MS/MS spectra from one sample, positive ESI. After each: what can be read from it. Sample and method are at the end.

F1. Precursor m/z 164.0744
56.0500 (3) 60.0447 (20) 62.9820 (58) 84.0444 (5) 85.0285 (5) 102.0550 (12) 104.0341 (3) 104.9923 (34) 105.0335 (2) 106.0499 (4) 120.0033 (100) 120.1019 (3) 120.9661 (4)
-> Composition C6H14NO2S+; not identified further. This scan alone may not settle the call. Some main peaks are unassigned, so the spectrum may be mixed. Elutes at 0.6 min.

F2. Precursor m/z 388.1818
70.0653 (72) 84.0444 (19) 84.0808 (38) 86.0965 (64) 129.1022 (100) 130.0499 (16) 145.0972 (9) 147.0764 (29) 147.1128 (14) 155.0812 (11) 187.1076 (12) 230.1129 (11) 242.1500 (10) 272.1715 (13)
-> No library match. No formula scored well. Small ions: 155.0812 C7H11N2O2+, 147.1128 C6H15N2O2+, 147.0764 C5H11N2O3+, 145.0972 C6H13N2O2+, 130.0499 C5H8NO3+, 129.1022 C6H13N2O+, 86.0965 C5H12N+, 84.0808 C5H10N+, 84.0444 C4H6NO+, 70.0653 C4H8N+. Elutes at 0.7 min.

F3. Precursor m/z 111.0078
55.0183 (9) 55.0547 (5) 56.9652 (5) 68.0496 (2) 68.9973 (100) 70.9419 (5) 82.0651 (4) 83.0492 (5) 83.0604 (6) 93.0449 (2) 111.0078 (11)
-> Tentative composition C5H3O3+. Elutes at 1.2 min.
Peak formulas, by exact mass: 55.0183: C3H3O+ loss of C2O2 | 68.9973: C3HO2+ loss of C2H2O | 111.0078: C5H3O3+ precursor
Possible structures (probability): Acetonedicarboxylic acid, O=C(O)CC(=O)CC(=O)O as [M+H-2H2O]+: 0.25 | 4,5-dihydroxypyran-2-one, O=c1cc(O)c(O)co1 as [M+H-H2O]+: 0.04 | not listed: 0.71

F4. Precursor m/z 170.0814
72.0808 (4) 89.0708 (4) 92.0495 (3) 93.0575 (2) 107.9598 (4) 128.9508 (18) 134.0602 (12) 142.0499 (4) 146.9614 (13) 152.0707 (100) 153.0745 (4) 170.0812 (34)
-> C8H12NO3+; most likely C8H11NO3 as [M+H]+. No structure assigned. Elutes at 1.2 min.
Peak formulas, by exact mass: 134.0602: C8H8NO+ loss of 2 H2O | 152.0707: C8H10NO2+ loss of H2O | 170.0812: C8H12NO3+ precursor
Possible structures for C8H11NO3 [M+H]+ (probability): Norepinephrine, NCC(O)c1ccc(O)c(O)c1: 0.34 | pyridoxine, Cc1ncc(CO)c(CO)c1O: 0.05 | not listed: 0.61

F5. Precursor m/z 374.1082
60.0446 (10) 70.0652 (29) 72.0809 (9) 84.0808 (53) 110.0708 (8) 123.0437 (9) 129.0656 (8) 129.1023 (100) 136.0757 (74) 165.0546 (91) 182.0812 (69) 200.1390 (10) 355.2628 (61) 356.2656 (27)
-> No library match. No formula scored well. Small ions: 136.0757 C8H10NO+, 129.1023 C6H13N2O+, 129.0656 C5H9N2O2+, 123.0437 C7H7O2+, 84.0808 C5H10N+, 72.0809 C4H10N+, 70.0652 C4H8N+, 60.0446 C2H6NO+. Elutes at 1.3 min.

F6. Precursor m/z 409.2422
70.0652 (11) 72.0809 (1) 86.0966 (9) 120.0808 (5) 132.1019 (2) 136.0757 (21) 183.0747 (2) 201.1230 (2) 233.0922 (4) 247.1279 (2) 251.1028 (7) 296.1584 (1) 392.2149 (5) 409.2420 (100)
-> Tentative composition C18H34N4NaO5+. Elutes at 3.0 min.
Peak formulas, by exact mass: 70.0652: C4H8N+ | 72.0809: C4H10N+ | 86.0966: C5H12N+ | 120.0808: C8H10N+ | 132.1019: C6H14NO2+ | 136.0757: C8H10NO+ | 183.0747: C6H12N2NaO3+ | 201.1230: C9H17N2O3+ | 296.1584: C12H23N3NaO4+ | 392.2149: C18H31N3NaO5+ loss of NH3 | 409.2420: C18H34N4NaO5+ precursor

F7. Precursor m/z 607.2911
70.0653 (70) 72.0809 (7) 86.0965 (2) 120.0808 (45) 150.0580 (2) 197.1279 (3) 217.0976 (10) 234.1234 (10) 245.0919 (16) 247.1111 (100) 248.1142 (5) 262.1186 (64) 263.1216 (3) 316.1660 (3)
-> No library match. No formula scored well. Small ions: 120.0808 C8H10N+, 72.0809 C4H10N+, 70.0653 C4H8N+. Elutes at 3.5 min.

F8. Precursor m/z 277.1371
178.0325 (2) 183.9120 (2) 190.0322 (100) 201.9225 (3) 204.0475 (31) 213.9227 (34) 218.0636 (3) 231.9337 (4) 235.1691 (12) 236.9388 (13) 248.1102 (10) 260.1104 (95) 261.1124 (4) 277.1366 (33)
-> C15H21N2OS+; most likely C15H20N2OS as [M+H]+. No structure assigned. Elutes at 3.7 min.
Peak formulas, by exact mass: 190.0322: C10H8NOS+ loss of C5H13N | 204.0475: C11H10NOS+ loss of C4H11N | 248.1102: C14H18NOS+ loss of CH3N | 260.1104: C15H18NOS+ loss of NH3 | 277.1366: C15H21N2OS+ precursor

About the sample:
Species named by the depositors: Mammalia
Mass spectrometer: Q Exactive
Study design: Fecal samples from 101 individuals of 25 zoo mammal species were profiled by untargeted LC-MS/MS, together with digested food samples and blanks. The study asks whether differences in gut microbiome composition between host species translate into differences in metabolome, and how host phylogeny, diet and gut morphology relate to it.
Material: in vitro digested food
Method: LC-MS/MS, Q Exactive, DDA
Extract: 50% methanol
Study: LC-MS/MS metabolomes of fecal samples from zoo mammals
